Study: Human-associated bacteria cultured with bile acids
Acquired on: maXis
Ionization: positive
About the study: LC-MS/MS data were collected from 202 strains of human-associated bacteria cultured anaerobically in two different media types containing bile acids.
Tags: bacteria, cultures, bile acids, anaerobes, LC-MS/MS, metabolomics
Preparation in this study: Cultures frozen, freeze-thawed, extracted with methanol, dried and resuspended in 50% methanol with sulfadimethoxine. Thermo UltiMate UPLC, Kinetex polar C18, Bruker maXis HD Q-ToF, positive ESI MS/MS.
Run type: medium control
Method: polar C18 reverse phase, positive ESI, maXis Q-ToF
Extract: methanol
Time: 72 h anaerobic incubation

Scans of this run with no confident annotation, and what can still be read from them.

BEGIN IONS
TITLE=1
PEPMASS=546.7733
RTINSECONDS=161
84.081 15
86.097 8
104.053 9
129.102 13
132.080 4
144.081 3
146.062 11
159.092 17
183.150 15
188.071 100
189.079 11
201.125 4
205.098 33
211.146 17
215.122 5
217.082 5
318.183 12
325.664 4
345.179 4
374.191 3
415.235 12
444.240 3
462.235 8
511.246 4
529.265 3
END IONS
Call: By mass alone: 86.097 C5H12N+, 84.081 C5H10N+. Possible markers: 84.081 (lysine or pipecolate immonium).

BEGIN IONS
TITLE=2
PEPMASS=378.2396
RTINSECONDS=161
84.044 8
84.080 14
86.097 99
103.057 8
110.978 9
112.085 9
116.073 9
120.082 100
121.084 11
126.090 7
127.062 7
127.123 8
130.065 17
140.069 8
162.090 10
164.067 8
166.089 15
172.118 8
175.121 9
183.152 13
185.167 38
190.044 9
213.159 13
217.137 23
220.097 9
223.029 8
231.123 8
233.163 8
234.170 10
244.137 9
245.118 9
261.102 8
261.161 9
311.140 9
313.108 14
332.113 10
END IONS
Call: Tentatively Leu-Val-Phe, CC(C)CC(N)C(=O)NC(C(=O)NC(Cc1ccccc1)C(=O)O)C(C)C or a related isomer (C20H31N3O4, [M+H]+).
Possible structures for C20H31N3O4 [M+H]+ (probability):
  Leu-Val-Phe, CC(C)CC(N)C(=O)NC(C(=O)NC(Cc1ccccc1)C(=O)O)C(C)C (20%)
  Ile-Val-Phe, CCC(C)C(N)C(=O)NC(C(=O)NC(Cc1ccccc1)C(=O)O)C(C)C (6%)
  Val-Ile-Phe, CCC(C)C(NC(=O)C(N)C(C)C)C(=O)NC(Cc1ccccc1)C(=O)O (5%)
  Leu-Phe-Val, CC(C)CC(N)C(=O)NC(Cc1ccccc1)C(=O)NC(C(=O)O)C(C)C (4%)
  CCCC(NC(=O)C(N)CC(C)C)C(=O)NC(Cc1ccccc1)C(=O)O (in silico) (3%)
  something else (62%)

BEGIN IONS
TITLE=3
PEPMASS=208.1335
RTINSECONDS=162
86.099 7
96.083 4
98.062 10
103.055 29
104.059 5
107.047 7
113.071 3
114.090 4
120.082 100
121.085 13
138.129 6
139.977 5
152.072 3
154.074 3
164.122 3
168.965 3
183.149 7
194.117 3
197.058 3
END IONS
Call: Composition C12H18NO2+; not identified further. This scan alone may not settle the call.

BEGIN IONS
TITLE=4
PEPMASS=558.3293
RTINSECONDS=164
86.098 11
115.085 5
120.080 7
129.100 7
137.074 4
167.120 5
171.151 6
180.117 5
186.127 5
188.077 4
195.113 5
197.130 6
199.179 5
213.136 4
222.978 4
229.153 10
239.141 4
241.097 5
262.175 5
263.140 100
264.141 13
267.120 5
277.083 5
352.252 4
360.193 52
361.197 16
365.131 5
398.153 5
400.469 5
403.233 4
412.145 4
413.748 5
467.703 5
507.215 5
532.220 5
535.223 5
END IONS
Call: Best ion formula, uncertain: C29H44N5O6+.
Possible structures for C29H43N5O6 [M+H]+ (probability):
  CC(C)C(N)C(=O)NC(C(=O)N1CCCC1C(=O)N1CCCC1C(=O)NC(Cc1ccccc1)C(=O)O)C(C)C (7%)
  CC=C(NC(=O)C(N)C(C)CC)C(=O)NC(C(=O)N1CCCC1C(=O)NC(Cc1ccccc1)C(=O)O)C(C)C (in silico) (3%)
  something else (90%)

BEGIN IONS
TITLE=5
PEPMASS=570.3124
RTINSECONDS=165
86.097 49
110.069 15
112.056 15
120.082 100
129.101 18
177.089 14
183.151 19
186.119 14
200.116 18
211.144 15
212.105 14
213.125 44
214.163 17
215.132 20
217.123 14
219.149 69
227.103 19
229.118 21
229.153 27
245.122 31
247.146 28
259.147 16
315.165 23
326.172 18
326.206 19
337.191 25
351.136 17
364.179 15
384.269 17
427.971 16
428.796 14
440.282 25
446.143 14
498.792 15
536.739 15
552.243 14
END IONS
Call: By mass alone: 120.082 C8H10N+, 86.097 C5H12N+. Possible markers: 120.082 (phenylalanine immonium), 86.097 (leucine or isoleucine immonium).

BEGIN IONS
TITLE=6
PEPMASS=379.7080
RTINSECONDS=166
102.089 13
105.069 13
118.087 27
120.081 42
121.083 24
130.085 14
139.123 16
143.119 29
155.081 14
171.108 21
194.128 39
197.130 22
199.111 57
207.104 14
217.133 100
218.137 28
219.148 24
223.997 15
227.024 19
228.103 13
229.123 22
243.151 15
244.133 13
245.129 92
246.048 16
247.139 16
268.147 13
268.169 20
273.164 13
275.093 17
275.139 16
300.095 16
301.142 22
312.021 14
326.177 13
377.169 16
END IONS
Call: By mass alone: 120.081 C8H10N+, 118.087 C5H12NO2+. Possible markers: 120.081 (phenylalanine immonium).

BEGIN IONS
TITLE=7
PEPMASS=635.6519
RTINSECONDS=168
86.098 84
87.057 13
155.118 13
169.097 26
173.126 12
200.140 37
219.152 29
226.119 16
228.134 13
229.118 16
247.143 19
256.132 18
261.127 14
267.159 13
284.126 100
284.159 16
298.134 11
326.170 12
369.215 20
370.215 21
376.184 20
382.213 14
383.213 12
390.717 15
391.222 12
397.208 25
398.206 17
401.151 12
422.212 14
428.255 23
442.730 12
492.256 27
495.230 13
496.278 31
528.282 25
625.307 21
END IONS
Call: By mass alone: 87.057 C3H7N2O+, 86.098 C5H12N+. Possible markers: 86.098 (leucine or isoleucine immonium).

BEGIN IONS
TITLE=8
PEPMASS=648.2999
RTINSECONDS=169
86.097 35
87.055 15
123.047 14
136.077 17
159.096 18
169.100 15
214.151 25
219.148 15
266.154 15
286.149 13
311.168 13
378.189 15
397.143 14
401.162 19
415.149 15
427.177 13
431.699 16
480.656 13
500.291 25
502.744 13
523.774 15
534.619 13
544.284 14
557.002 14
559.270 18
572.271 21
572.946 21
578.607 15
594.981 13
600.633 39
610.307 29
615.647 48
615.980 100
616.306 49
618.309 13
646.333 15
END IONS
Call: By mass alone: 136.077 C8H10NO+, 87.055 C3H7N2O+, 86.097 C5H12N+. Possible markers: 136.077 (tyrosine immonium), 86.097 (leucine or isoleucine immonium).

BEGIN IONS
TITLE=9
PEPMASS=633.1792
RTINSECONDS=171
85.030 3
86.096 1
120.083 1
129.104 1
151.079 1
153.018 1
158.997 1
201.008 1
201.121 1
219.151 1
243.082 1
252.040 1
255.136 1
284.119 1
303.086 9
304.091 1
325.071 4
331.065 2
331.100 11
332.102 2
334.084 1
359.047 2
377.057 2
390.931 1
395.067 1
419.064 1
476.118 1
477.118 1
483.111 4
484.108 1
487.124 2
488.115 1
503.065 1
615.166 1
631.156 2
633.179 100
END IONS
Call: Neutral losses: C6H10O4 to 487.124. Likely Hesperidin, COc1ccc(C2CC(=O)c3c(O)cc(OC4OC(COC5OC(C)C(O)C(O)C5O)C(O)C(O)C4O)cc3O2)cc1O or a close isomer (C28H34O15, [M+Na]+). Class: Flavonoids.
Possible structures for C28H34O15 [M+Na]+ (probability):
  Hesperidin, COc1ccc(C2CC(=O)c3c(O)cc(OC4OC(COC5OC(C)C(O)C(O)C5O)C(O)C(O)C4O)cc3O2)cc1O (30%)
  Neohesperidin, COc1ccc(C2CC(=O)c3c(O)cc(OC4OC(CO)C(O)C(O)C4OC4OC(C)C(O)C(O)C4O)cc3O2)cc1O (10%)
  COc1cc(C2CC(=O)c3c(O)cc(OC4OC(CO)C(O)C(O)C4OC4OC(C)C(O)C(O)C4O)cc3O2)ccc1O (4%)
  something else (56%)

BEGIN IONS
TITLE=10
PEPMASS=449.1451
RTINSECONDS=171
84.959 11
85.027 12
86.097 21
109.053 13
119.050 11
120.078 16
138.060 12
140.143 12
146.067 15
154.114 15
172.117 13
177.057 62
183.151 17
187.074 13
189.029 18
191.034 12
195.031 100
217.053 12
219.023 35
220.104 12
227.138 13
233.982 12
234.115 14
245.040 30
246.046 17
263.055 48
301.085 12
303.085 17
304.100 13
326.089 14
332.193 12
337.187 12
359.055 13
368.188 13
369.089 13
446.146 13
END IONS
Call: Neutral losses: C6H10O4 to 303.085. By mass alone: 140.143 C9H18N+, 86.097 C5H12N+. Possible markers: 86.097 (leucine or isoleucine immonium).

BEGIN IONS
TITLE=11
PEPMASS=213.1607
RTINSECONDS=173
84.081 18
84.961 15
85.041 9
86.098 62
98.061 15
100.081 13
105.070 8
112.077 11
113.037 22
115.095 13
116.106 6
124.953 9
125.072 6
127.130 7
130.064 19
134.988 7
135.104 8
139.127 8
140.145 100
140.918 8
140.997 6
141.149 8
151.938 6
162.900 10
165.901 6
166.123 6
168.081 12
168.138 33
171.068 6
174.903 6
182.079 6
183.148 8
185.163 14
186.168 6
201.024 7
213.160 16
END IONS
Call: Best ion formula, uncertain: C11H21N2O2+. Class: Carboxylic acids and derivatives.
Possible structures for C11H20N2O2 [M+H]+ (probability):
  Brivaracetam, CCCC1CC(=O)N(C(CC)C(N)=O)C1 (6%)
  3-[(2S)-butan-2-yl]-6-propan-2-ylpiperazine-2,5-dione, CCC(C)C1NC(=O)C(C(C)C)NC1=O (4%)
  something else (90%)

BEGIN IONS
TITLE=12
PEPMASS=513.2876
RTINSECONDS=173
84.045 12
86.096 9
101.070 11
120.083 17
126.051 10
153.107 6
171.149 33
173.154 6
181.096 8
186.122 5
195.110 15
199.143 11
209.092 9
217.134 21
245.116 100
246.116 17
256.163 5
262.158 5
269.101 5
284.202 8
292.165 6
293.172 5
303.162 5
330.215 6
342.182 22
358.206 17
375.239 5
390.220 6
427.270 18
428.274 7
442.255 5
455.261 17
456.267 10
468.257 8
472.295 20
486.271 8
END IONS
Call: By mass alone: 86.096 C5H12N+, 84.045 C4H6NO+.

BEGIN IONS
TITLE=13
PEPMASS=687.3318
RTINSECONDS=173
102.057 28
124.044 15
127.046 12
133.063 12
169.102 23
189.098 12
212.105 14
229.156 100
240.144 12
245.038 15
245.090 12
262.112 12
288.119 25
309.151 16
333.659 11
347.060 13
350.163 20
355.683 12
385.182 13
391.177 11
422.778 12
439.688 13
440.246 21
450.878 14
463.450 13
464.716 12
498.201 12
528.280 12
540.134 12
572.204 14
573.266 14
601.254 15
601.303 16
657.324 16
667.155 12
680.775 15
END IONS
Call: Neutral losses: CH2O to 657.324. By mass alone: 169.102 C13H13+.

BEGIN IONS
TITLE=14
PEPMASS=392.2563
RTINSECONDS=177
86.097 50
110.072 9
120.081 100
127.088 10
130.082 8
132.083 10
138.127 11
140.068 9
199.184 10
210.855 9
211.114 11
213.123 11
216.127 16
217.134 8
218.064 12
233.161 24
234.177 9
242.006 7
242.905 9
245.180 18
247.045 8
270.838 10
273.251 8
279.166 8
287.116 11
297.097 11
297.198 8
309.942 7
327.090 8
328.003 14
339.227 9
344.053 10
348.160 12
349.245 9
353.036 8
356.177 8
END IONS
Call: Ion C21H34N3O4+, likely [M+H]+ of C21H33N3O4; structure open. This scan alone may not settle the call.
Possible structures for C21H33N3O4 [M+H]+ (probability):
  Leu-Phe-Leu, CC(C)CC(N)C(=O)NC(Cc1ccccc1)C(=O)NC(CC(C)C)C(=O)O (14%)
  Leu-Leu-Phe, CC(C)CC(N)C(=O)NC(CC(C)C)C(=O)NC(Cc1ccccc1)C(=O)O (7%)
  Ile-Phe-Ile, CCC(C)C(N)C(=O)NC(Cc1ccccc1)C(=O)NC(C(=O)O)C(C)CC (5%)
  Phe-Ile-Leu, CCC(C)C(NC(=O)C(N)Cc1ccccc1)C(=O)NC(CC(C)C)C(=O)O (5%)
  Phe-Ile-Ile, CCC(C)C(NC(=O)C(NC(=O)C(N)Cc1ccccc1)C(C)CC)C(=O)O (4%)
  something else (65%)

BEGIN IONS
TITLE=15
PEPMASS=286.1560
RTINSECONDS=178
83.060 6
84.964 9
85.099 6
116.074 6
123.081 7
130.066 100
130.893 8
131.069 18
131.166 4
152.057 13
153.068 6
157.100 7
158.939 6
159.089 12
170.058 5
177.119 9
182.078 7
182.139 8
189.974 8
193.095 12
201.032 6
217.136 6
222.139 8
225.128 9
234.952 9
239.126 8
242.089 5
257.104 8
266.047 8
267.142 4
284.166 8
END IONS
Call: Best ion formula, uncertain: C16H20N3O2+.

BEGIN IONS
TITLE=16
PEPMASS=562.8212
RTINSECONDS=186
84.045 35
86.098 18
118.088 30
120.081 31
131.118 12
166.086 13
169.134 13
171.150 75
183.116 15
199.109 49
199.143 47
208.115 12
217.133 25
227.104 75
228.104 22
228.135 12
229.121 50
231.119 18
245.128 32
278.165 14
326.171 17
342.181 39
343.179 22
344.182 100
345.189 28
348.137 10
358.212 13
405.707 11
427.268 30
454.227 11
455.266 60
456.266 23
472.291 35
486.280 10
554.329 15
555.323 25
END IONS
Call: By mass alone: 120.081 C8H10N+, 84.045 C4H6NO+. Possible markers: 120.081 (phenylalanine immonium), 84.045 (glutamate or glutamine fragment).
